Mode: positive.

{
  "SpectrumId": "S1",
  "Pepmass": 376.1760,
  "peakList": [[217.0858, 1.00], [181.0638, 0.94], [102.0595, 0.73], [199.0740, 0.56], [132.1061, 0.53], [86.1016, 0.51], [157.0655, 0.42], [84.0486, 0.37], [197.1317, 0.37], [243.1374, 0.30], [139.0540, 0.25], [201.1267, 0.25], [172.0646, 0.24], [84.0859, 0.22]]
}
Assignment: Probably not a sample metabolite as such: calcium adduct ion, CaC14H33O7Na+. (p = 0.61). It comes off at 2.4 min.

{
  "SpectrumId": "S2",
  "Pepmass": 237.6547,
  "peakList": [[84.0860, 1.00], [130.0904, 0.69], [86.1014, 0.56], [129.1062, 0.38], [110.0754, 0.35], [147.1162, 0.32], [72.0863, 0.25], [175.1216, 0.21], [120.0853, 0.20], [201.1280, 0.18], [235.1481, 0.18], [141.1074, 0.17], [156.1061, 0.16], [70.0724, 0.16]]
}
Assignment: Formula: undetermined. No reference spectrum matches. It comes off at 2.5 min.

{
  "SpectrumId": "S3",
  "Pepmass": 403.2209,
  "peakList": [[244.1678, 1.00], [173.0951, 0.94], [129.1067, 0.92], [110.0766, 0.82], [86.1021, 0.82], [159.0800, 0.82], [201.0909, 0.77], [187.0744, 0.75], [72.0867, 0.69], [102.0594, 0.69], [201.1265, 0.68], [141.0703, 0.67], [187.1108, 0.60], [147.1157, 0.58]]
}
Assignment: Tentative composition C17H31N4O7+. This ion alone may not settle the call. (p = 0.80). It comes off at 2.7 min.

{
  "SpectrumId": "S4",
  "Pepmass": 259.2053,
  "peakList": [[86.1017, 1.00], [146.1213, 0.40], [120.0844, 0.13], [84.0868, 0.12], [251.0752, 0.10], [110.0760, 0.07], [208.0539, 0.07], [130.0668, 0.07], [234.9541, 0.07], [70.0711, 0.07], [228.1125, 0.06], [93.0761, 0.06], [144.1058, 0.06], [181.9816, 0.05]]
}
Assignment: Tentative composition C13H27N2O3+. This scan alone may not settle the call. Much of the strong signal is not assigned to this ion. It comes off at 3.8 min.

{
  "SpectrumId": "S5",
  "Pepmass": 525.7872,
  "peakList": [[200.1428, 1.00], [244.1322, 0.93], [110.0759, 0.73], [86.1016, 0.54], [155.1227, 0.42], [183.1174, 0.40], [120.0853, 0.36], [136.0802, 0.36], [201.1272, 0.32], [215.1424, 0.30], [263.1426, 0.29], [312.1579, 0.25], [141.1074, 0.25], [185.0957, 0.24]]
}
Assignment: Formula: undetermined. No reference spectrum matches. It comes off at 3.8 min.

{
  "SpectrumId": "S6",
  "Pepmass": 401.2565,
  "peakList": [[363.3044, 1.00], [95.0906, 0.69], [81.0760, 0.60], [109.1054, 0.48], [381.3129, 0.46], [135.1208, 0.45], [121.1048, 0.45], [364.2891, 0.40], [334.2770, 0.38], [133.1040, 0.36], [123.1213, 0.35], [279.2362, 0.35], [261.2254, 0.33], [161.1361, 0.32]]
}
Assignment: Tentative composition C21H37O7+. Much of the strong signal is not assigned to this ion. It comes off at 5.0 min.

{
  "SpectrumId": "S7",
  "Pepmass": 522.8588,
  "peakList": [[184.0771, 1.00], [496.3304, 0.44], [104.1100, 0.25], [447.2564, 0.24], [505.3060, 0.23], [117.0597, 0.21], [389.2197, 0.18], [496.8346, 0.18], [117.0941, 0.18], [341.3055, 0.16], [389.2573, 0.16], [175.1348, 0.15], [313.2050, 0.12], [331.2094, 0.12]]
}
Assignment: Formula: undetermined. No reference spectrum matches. It comes off at 7.5 min.

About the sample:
Species: Mus musculus
Mass spectrometer: impact
Preparation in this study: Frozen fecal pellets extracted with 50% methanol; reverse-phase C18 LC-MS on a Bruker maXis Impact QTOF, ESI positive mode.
Health: healthy
Material: feces
Extract: 50% methanol
Time: day 64 post-infection
Treatment: uninfected control
Infection phase: post
Method: LC-MS C18 positive ESI, maXis Impact
Latitude and longitude as deposited: 32.84 N, 117.26 W
